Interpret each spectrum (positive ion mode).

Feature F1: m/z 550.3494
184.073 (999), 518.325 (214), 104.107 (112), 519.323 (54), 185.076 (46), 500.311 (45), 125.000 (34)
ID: Mass differences fit CH4O to 518.325. Probably PC 19:1, C27H52NO8P, as [M+H]+. Estimated probability 0.74. Retention 387 s.

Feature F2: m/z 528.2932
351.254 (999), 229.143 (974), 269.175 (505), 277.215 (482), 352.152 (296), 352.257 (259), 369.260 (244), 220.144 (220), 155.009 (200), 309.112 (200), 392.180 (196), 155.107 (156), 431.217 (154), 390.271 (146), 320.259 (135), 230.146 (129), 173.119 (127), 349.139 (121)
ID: Tentative composition C23H47NO10P+. Estimated probability 0.69. Retention 270 s.

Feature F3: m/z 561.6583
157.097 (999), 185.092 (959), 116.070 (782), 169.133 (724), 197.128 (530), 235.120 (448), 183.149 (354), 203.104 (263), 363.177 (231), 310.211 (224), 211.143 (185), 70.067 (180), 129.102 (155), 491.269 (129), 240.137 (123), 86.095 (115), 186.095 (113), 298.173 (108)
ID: Fragments with one fitting formula: 116.070 C5H10NO2+. Retention 222 s.

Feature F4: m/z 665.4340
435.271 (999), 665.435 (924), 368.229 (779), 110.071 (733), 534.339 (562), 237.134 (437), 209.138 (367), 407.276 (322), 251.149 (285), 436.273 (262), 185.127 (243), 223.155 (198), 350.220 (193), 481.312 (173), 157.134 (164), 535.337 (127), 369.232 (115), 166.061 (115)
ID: Fragments with one fitting formula: 157.134 C8H17N2O+, 110.071 C5H8N3+. Retention 236 s.

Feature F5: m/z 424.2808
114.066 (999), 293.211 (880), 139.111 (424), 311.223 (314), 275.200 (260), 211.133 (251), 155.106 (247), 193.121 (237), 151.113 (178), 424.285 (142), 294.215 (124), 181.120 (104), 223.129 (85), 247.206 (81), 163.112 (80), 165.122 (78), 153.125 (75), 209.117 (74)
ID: Fragments with one fitting formula: 151.113 C10H15O+, 114.066 C4H8N3O+. Candidate ion formulas, none certain: C22H38N3O5+, score 0.38. Retention 297 s.

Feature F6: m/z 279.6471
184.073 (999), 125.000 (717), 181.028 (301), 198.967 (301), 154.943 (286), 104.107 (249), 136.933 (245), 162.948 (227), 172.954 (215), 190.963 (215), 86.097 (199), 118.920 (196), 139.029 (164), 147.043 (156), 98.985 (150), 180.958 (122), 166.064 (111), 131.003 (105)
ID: No annotation. Retention 402 s.

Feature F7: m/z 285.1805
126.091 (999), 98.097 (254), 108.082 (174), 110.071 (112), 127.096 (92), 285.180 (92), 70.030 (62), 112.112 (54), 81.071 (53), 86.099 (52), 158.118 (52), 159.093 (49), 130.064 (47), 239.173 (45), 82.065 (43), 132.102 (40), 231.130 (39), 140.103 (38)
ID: Candidate ion formulas, none certain: C14H25N2O4+, score 0.82. Top candidate: [M+H]+ of C14H24N2O4. If C14H25N2O4+: fragments: 126.091 C7H12NO+, 108.082 C7H10N+, 98.097 C6H12N+. Retention 232 s.

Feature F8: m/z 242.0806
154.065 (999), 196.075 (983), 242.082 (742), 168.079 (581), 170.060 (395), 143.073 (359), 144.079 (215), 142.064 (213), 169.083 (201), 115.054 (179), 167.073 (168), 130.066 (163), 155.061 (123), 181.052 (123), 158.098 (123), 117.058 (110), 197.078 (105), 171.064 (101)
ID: Mass differences fit CH2O2 to 196.075. Likely formula C14H11NO3 ([M+H]+, ion C14H12NO3+). Retention 279 s.

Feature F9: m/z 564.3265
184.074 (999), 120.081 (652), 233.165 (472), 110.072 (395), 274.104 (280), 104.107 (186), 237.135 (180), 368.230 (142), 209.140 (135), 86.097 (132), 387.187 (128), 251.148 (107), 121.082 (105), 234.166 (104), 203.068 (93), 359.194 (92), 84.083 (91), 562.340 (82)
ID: Fragments with one fitting formula: 120.081 C8H10N+, 104.107 C5H14NO+, 86.097 C5H12N+. Retention 277 s.

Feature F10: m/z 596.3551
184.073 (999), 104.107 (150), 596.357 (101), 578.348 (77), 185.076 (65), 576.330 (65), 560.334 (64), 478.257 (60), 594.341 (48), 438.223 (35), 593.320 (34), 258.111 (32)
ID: Probably PC 20:1;O2, C28H54NO10P, as [M+H]+. Estimated probability 0.75. Retention 290 s.

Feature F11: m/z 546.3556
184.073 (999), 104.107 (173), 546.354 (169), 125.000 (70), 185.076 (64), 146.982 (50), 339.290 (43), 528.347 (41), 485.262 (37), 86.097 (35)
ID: Probably LPC 20:3, C28H52NO7P, as [M+H]+. Estimated probability 0.73. Retention 422 s.

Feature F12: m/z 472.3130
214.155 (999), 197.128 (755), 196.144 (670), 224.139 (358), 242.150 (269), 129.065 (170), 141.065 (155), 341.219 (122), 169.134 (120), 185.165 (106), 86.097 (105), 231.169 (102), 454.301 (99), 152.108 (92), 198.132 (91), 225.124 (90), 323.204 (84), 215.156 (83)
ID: Likely formula C22H41N5O6 ([M+H]+, ion C22H42N5O6+). Estimated probability 0.86. Retention 235 s.

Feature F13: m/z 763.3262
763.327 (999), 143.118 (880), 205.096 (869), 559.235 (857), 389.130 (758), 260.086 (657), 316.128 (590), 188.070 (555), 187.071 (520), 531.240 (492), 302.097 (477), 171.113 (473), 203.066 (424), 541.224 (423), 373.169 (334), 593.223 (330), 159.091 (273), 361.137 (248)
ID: Fragment formulas: 188.070 C11H10NO2+, 187.071 C7H11N2O4+, 143.118 C7H15N2O+. Tentative composition C33H47N8O13+. Estimated probability 0.68. Retention 225 s.

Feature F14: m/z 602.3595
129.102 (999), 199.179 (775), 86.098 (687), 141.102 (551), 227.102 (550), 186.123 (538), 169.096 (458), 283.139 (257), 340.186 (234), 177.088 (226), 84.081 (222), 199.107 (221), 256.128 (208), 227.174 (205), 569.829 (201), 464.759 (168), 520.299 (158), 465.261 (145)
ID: Fragments with one fitting formula: 84.081 C5H10N+. Retention 249 s.

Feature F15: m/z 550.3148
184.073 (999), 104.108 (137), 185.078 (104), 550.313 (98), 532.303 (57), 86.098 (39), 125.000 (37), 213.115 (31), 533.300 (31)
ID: Likely formula C26H48NO9P ([M+H]+, ion C26H49NO9P+). Estimated probability 0.88. Retention 306 s.

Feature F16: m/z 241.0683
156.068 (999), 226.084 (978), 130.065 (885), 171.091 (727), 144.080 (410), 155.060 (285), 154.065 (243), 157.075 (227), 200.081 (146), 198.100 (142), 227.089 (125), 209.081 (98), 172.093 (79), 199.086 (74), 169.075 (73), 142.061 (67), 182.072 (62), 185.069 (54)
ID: Fragments with one fitting formula: 142.061 C5H8N3O2+. Retention 222 s.

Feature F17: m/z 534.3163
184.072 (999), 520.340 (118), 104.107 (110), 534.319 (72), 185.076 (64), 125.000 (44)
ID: The ion is C26H49NO8P+. A better scan would help confirm this. Retention 352 s.

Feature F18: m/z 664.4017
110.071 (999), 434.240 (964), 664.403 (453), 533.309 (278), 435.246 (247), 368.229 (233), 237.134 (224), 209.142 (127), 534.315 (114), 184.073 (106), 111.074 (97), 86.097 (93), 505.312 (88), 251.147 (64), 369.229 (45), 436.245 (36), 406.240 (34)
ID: Fragments with one fitting formula: 110.071 C5H8N3+, 86.097 C5H12N+. Retention 292 s.

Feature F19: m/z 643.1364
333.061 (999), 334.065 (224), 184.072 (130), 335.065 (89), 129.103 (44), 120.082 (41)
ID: Tentative composition C24H28N8NaO8S2+. Estimated probability 0.79. Retention 261 s.

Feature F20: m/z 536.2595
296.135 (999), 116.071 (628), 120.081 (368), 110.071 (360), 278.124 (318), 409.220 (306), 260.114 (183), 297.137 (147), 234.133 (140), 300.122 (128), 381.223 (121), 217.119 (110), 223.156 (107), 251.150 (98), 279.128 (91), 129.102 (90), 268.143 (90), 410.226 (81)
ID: Fragments with one fitting formula: 120.081 C8H10N+, 116.071 C5H10NO2+, 110.071 C5H8N3+. Candidate ion formulas, none certain: C26H38N3O9+, score 0.09. Retention 220 s.

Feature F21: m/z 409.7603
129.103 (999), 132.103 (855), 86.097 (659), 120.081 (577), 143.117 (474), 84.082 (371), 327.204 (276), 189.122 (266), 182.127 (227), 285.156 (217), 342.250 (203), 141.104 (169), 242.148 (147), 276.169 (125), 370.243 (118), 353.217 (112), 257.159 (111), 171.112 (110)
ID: Fragments with one fitting formula: 132.103 C6H14NO2+, 129.103 C6H13N2O+, 120.081 C8H10N+, 86.097 C5H12N+, 84.082 C5H10N+. Retention 261 s.

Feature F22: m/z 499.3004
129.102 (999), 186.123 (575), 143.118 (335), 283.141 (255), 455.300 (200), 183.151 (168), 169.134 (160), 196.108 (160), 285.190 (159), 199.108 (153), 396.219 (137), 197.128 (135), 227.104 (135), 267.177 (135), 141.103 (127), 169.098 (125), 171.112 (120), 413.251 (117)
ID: Fragments with one fitting formula: 169.134 C9H17N2O+, 169.098 C8H13N2O2+, 141.103 C7H13N2O+. Retention 228 s.

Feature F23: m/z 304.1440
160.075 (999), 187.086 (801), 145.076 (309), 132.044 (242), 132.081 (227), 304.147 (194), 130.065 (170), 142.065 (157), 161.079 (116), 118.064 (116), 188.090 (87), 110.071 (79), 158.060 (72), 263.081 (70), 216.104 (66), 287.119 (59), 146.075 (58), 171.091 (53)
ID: Fragments with one fitting formula: 171.091 C11H11N2+, 142.065 C10H8N+, 132.081 C9H10N+, 130.065 C9H8N+, 110.071 C5H8N3+. Retention 238 s.

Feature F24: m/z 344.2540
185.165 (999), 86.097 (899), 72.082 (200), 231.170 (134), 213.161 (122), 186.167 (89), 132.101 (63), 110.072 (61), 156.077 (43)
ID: Fragments: 231.170 C11H23N2O3+, 213.161 C11H21N2O2+, 185.165 C10H21N2O+, 156.077 C6H10N3O2+, 110.072 C5H8N3+, 86.097 C5H12N+. [M+H]+ of C17H33N3O4; a weak lead is Val-Leu-Ile, CCC(C)C(NC(=O)C(CC(C)C)NC(=O)C(N)C(C)C)C(=O)O or something close to it. Estimated probability 0.51. Retention 227 s.
Ranked candidates for C17H33N3O4 [M+H]+: Val-Ile-Ile, CCC(C)C(NC(=O)C(NC(=O)C(N)C(C)C)C(C)CC)C(=O)O, p=0.06; Val-Ile-Leu, CCC(C)C(NC(=O)C(N)C(C)C)C(=O)NC(CC(C)C)C(=O)O, p=0.04; Val-Leu-Ile, CCC(C)C(NC(=O)C(CC(C)C)NC(=O)C(N)C(C)C)C(=O)O, p=0.03; something else, p=0.87

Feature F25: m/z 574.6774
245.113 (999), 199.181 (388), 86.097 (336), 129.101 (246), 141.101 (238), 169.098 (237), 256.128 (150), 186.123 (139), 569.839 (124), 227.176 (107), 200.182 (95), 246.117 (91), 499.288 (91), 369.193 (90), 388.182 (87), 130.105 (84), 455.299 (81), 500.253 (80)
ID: Fragments with one fitting formula: 169.098 C8H13N2O2+, 86.097 C5H12N+. Retention 227 s.

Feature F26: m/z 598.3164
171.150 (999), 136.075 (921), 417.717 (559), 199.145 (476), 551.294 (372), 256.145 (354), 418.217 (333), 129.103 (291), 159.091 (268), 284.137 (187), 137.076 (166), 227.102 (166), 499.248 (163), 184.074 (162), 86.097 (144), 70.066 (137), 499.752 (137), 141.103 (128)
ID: Fragments with one fitting formula: 171.150 C9H19N2O+, 141.103 C7H13N2O+, 129.103 C6H13N2O+, 86.097 C5H12N+, 70.066 C4H8N+. Retention 252 s.

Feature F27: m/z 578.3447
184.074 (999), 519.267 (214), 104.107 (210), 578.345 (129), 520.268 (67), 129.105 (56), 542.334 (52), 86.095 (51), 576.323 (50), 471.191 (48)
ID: Tentative composition C28H53NO9P+. This spectrum alone may not be enough to confirm it. Estimated probability 0.56. Retention 337 s.

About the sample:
Source given for the study: food metagenome
Instrument: maXis
Material: ground meat
Strain: organic, Sun Fed Ranch
Method: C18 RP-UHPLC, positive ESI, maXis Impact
Extract: ethanol-water (19:1)
Dataset: Sytem wide MS class 2018 Food group 1 meat
